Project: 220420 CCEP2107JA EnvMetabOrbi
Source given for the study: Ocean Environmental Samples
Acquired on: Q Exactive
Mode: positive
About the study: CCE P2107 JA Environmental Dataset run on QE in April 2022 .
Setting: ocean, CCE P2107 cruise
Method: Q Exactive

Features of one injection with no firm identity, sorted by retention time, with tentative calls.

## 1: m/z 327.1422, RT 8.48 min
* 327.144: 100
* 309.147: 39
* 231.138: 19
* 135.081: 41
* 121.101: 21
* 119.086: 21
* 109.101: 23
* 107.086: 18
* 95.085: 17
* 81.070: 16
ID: Small ions: 135.081 C9H11O+, 119.086 C9H11+, 109.101 C8H13+, 107.086 C8H11+, 95.085 C7H11+, 81.070 C6H9+. No confident formula. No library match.

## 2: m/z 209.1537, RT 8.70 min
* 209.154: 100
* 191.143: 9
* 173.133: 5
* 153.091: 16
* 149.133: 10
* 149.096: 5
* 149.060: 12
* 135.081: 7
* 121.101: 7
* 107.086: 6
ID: Likely formula C13H20O2 ([M+H]+, ion C13H21O2+).
Possible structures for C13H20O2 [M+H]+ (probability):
- 0.05 CC(=O)C=CC12OC1(C)CCCC2(C)C
- 0.05 hydroxy-beta-ionone, CC(=O)C=CC1=C(C)CC(O)CC1(C)C
- 0.90 none of these
Assigned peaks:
- 209.154 C13H21O2+ precursor
- 191.143 C13H19O+ (H2O lost)
- 173.133 C13H17+ (2 H2O lost)
- 153.091 C9H13O2+ (C4H8 lost)
- 149.133 C11H17+ (C2H4O2 lost)
- 149.096 C10H13O+ (C3H8O lost)
- 135.081 C9H11O+ (C4H10O lost)
- 107.086 C8H11+

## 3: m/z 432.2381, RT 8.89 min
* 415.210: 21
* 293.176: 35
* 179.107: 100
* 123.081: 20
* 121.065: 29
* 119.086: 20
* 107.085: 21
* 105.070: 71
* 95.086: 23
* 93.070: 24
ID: Best ion formula, uncertain: C24H34NO6+.
Assigned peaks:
- 293.176 C17H25O4+
- 179.107 C11H15O2+
- 123.081 C8H11O+
- 121.065 C8H9O+
- 119.086 C9H11+
- 107.085 C8H11+
- 105.070 C8H9+
- 95.086 C7H11+
- 93.070 C7H9+
